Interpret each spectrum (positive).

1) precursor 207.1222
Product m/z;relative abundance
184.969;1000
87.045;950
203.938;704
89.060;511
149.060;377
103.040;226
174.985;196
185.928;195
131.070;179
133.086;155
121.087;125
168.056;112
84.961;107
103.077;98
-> Likely formula C9H18O5 ([M+H]+, ion C9H19O5+). Much of the strong signal is not assigned to this ion. RT 0.7 min.

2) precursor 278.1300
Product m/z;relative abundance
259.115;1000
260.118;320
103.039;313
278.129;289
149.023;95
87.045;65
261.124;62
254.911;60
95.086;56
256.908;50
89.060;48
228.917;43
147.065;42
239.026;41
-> By mass alone: 95.086 C7H11+. RT 1.1 min.

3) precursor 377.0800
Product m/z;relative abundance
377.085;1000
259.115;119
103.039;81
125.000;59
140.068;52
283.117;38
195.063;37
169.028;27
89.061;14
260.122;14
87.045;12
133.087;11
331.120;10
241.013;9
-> By mass alone: 103.039 C4H7O3+, 89.061 C4H9O2+, 87.045 C4H7O2+. RT 0.6 min.

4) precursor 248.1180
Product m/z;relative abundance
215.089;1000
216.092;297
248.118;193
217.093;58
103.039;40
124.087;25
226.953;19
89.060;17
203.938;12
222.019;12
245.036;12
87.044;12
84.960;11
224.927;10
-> Best ion formula, uncertain: C9H20NaO6+. The selected precursor is its M+1 isotope peak. Estimated probability 0.71. RT 0.6 min.

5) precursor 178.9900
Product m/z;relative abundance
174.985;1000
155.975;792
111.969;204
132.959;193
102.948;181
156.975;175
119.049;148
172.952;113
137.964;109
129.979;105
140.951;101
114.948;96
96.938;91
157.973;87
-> Likely inorganic or metal-containing ion. Estimated probability 0.80. RT 0.2 min.

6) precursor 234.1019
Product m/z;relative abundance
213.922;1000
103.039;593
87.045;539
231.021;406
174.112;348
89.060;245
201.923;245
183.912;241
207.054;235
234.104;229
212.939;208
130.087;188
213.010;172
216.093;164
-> Neutral losses: H2O to 216.093. By mass alone: 89.060 C4H9O2+, 87.045 C4H7O2+. Possible markers: 89.060 (polyethylene glycol unit). RT 0.5 min.

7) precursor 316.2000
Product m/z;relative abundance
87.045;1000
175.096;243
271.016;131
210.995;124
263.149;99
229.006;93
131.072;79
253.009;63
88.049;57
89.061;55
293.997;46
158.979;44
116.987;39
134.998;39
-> By mass alone: 89.061 C4H9O2+, 87.045 C4H7O2+. RT 0.7 min.

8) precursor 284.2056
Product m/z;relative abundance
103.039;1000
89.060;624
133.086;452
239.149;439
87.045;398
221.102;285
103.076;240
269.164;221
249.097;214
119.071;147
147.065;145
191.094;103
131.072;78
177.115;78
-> Likely formula C12H26O6 ([M+NH4]+, ion C12H30NO6+). Estimated probability 0.86. RT 0.7 min.
Peak formulas, by exact mass: 87.045: C4H7O2+; 89.060: C4H9O2+; 103.039: C4H7O3+; 103.076: C5H11O2+; 119.071: C5H11O3+; 131.072: C6H11O3+; 147.065: C6H11O4+; 239.149: C10H23O6+ loss of C2H7N

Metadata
Organism: Homo sapiens
Mass spectrometer: Q Exactive
Preparation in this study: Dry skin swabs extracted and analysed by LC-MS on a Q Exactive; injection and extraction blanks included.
Material: skin swab, left hip (dry swab)
Clinical group: pre rupture
Time: 2 days since placement
Data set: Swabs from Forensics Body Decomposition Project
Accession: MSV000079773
